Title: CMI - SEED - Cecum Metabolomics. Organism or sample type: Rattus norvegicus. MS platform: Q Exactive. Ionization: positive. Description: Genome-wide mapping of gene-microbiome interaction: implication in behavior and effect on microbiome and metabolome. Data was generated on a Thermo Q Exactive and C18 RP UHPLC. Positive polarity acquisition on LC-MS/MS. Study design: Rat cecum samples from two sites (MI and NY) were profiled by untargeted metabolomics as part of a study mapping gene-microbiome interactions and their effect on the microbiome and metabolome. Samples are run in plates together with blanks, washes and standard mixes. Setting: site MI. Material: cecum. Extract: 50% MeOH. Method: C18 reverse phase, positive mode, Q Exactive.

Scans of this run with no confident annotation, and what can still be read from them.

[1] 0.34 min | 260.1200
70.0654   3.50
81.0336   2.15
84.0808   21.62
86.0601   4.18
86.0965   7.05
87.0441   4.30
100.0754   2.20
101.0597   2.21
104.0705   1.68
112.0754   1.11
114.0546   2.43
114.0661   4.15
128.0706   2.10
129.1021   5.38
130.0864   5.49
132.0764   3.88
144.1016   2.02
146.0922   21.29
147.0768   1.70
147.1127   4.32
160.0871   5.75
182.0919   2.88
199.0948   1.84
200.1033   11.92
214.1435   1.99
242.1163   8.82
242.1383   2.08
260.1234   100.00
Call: Small ions: 147.1127 C6H15N2O2+, 146.0922 C5H12N3O2+, 130.0864 C6H12NO2+, 129.1021 C6H13N2O+, 104.0705 C4H10NO2+, 101.0597 C5H9O2+, 100.0754 C5H10NO+, 87.0441 C4H7O2+, 86.0601 C4H8NO+, 70.0654 C4H8N+. Possible markers: 70.0654 (proline immonium). No confident formula. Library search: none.

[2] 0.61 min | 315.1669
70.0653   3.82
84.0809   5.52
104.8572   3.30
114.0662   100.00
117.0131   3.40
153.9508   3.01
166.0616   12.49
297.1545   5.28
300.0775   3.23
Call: C13H23N4O5+; most likely C13H22N4O5 as [M+H]+. No structure assigned.
Peak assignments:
  297.1545 C13H21N4O4+ (loss of H2O)
  166.0616 C7H8N3O2+
  114.0662 C4H8N3O+
  84.0809 C5H10N+

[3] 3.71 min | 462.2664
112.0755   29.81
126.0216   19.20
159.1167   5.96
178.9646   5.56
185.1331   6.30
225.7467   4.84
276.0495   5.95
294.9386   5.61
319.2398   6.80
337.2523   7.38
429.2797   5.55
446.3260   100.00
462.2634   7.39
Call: Best ion formula, uncertain: C26H40NO4S+. A better scan would help confirm this. Some main peaks are unassigned, so the spectrum may be mixed.

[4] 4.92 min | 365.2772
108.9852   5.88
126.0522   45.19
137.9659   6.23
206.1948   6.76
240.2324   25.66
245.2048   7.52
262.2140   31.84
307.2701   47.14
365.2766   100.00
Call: Composition C19H38N2NaO3+; not identified further. Likely class: Carboxylic acids and derivatives.
Peak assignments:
  365.2766 C19H38N2NaO3+ (precursor)
  262.2140 C15H29NNaO+
  240.2324 C15H30NO+
  126.0522 C4H9NNaO2+

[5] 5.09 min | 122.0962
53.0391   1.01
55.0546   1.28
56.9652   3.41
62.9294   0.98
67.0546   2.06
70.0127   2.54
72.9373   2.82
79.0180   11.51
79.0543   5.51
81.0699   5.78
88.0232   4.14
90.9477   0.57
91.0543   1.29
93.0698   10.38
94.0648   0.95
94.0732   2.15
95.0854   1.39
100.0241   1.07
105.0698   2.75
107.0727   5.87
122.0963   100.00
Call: Composition C8H12N+; not identified further.
Peak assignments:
  122.0963 C8H12N+ (precursor)
  107.0727 C7H9N+•
  105.0698 C8H9+ (loss of NH3)
  95.0854 C7H11+ (loss of HCN)
  94.0648 C6H8N+ (loss of C2H4)
  93.0698 C7H9+ (loss of CH3N)
  91.0543 C7H7+ (loss of CH5N)
  81.0699 C6H9+ (loss of C2H3N)
  79.0543 C6H7+ (loss of C2H5N)
  67.0546 C5H7+ (loss of C3H5N)
  55.0546 C4H7+ (loss of C4H5N)
  53.0391 C4H5+ (loss of C4H7N)

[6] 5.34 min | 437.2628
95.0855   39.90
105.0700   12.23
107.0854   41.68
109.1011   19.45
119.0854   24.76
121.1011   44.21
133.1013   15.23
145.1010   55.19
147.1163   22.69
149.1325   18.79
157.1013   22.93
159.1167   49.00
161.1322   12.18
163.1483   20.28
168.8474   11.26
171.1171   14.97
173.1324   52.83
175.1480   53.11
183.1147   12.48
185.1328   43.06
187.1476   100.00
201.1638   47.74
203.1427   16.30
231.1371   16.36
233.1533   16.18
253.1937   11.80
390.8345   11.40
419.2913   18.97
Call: Small ions: 173.1324 C13H17+, 171.1171 C13H15+, 163.1483 C12H19+, 161.1322 C12H17+, 159.1167 C12H15+, 157.1013 C12H13+, 149.1325 C11H17+, 147.1163 C11H15+, 145.1010 C11H13+, 133.1013 C10H13+, 121.1011 C9H13+, 119.0854 C9H11+, 109.1011 C8H13+, 107.0854 C8H11+, 105.0700 C8H9+, 95.0855 C7H11+. Ranked ion formulas (unconfirmed): C23H37N2O6+ (96% of fragment height). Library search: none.

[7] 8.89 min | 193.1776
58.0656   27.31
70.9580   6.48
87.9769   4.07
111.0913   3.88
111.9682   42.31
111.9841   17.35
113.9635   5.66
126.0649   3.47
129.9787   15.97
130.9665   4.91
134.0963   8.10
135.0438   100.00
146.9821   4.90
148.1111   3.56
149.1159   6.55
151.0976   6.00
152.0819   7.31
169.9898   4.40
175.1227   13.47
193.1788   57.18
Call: Best ion formula, uncertain: C13H22N+. What was isolated is the M+1 isotope of that ion.

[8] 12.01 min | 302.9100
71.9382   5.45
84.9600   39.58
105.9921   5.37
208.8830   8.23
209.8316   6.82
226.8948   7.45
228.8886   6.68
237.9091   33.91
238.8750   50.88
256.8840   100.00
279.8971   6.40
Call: Likely inorganic or metal-containing ion.

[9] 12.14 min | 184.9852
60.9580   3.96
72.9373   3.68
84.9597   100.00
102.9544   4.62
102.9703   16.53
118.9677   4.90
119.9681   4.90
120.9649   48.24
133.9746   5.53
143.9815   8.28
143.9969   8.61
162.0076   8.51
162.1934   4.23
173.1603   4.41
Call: Likely inorganic or metal-containing ion.
